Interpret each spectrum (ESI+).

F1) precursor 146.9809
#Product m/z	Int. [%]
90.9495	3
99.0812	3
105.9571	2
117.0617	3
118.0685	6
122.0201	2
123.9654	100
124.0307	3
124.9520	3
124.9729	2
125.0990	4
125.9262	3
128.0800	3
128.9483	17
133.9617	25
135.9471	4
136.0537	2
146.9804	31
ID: Likely inorganic or metal-containing ion. RT = 14.3 min

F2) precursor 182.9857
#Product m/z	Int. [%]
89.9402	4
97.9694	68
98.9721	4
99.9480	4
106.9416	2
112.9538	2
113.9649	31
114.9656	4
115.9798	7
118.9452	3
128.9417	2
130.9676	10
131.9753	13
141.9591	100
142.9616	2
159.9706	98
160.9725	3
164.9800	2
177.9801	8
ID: Likely inorganic or metal-containing ion. RT = 14.3 min

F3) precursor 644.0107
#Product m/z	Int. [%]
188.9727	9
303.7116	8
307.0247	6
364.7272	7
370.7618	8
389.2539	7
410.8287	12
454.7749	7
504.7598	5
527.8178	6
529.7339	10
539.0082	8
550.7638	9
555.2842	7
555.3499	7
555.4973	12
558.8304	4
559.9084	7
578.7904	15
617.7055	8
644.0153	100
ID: Likely inorganic or metal-containing ion. RT = 14.2 min

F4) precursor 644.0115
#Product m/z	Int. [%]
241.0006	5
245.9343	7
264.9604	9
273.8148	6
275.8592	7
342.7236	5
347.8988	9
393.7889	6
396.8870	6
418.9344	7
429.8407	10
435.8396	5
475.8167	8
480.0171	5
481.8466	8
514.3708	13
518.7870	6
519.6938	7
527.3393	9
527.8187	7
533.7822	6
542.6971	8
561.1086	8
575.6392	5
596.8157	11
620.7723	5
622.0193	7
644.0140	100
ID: Likely inorganic or metal-containing ion. RT = 14.2 min

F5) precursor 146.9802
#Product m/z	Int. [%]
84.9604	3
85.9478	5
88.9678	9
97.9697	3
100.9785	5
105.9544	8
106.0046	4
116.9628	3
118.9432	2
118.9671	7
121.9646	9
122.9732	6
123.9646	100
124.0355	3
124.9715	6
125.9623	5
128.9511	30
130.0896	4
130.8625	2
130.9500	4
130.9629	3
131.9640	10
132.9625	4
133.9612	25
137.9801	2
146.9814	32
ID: Likely inorganic or metal-containing ion. RT = 14.3 min

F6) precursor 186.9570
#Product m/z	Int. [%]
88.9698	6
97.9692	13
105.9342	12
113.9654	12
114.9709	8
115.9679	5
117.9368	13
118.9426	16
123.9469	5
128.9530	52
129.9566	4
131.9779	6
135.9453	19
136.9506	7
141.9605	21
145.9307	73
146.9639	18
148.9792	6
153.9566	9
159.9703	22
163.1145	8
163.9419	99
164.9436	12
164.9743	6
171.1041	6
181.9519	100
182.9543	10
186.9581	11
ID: Likely inorganic or metal-containing ion. RT = 14.2 min

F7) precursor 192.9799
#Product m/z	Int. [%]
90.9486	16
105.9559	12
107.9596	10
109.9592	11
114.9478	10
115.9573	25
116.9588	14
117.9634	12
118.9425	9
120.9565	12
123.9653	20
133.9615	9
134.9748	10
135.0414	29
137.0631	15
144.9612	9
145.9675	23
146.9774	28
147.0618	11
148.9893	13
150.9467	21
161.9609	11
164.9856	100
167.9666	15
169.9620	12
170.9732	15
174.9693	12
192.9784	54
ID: Likely inorganic or metal-containing ion. RT = 14.2 min

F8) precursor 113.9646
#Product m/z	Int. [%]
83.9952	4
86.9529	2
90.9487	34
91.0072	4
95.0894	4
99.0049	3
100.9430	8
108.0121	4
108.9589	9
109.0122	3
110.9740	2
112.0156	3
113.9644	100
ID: Probably not a sample metabolite as such: iron adduct ion, FeC2H4NO+. RT = 14.2 min

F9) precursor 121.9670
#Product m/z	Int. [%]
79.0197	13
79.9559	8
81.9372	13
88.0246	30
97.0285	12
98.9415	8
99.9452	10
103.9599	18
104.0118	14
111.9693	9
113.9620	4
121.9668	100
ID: Likely inorganic or metal-containing ion. A better scan would help confirm this. RT = 14.3 min

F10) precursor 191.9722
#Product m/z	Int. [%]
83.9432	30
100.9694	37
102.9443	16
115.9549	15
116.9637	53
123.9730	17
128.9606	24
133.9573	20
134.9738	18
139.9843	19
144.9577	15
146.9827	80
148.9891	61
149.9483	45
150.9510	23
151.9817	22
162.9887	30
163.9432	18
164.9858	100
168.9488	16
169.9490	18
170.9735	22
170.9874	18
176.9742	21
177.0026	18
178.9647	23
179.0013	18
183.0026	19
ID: Likely inorganic or metal-containing ion. RT = 14.2 min

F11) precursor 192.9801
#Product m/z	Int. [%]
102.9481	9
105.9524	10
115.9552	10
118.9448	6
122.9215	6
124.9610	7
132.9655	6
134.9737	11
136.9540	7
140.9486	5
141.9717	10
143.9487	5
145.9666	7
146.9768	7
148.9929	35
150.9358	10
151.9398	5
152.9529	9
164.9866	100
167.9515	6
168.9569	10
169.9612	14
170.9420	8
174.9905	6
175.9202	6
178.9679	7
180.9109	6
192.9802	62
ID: Likely inorganic or metal-containing ion. RT = 14.2 min

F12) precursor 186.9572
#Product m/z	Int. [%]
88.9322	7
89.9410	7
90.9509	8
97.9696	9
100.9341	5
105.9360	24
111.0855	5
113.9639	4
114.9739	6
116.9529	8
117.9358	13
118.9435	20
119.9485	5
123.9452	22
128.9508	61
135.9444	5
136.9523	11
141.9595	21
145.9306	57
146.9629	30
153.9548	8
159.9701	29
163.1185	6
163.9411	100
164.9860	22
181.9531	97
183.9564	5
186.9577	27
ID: Likely inorganic or metal-containing ion. RT = 14.3 min

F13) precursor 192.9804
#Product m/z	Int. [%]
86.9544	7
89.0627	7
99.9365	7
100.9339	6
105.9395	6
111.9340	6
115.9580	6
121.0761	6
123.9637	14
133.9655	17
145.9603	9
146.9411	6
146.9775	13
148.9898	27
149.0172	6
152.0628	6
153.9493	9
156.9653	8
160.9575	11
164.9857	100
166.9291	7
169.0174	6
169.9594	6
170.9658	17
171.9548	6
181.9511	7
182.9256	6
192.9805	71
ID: Likely inorganic or metal-containing ion. RT = 14.2 min

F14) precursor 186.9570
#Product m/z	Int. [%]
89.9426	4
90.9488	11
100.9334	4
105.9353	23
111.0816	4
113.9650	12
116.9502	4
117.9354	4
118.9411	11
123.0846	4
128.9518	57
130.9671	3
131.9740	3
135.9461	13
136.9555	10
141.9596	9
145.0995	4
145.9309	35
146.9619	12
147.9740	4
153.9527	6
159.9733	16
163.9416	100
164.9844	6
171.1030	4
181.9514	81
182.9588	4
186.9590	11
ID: Likely inorganic or metal-containing ion. RT = 14.2 min

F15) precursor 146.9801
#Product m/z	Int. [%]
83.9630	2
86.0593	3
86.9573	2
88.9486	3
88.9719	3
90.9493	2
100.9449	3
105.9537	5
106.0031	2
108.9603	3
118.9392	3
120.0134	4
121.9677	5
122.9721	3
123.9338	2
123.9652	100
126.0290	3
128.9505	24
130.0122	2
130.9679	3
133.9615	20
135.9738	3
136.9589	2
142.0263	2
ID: Likely inorganic or metal-containing ion. RT = 14.2 min

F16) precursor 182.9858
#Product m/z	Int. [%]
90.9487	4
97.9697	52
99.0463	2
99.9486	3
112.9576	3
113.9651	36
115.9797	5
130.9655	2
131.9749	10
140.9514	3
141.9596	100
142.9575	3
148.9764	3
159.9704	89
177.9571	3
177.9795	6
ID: Likely inorganic or metal-containing ion. RT = 14.2 min

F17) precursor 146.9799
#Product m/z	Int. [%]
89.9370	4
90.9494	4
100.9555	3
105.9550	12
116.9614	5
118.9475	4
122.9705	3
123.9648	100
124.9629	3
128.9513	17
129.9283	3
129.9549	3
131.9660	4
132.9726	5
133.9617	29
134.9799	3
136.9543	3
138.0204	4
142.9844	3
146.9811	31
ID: Likely inorganic or metal-containing ion. RT = 14.3 min

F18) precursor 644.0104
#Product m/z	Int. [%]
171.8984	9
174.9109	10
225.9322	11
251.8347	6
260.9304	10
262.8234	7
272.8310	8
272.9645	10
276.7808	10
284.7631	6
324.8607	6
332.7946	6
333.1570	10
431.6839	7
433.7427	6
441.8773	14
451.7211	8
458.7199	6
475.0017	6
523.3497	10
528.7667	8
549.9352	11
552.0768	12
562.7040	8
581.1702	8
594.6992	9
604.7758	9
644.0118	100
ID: Likely inorganic or metal-containing ion. RT = 14.2 min

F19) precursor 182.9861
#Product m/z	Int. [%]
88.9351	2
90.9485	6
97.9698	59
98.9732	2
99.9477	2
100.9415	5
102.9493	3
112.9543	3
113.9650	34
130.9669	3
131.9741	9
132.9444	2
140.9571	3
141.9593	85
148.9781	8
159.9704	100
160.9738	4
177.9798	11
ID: Likely inorganic or metal-containing ion. RT = 14.3 min

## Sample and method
Source: Mus musculus
Mass spectrometer: maXis 4G
Preparation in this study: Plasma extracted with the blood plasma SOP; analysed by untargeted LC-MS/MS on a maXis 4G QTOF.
Group: germ-free mouse
Study: Nobel twin study blood plasma
Accession: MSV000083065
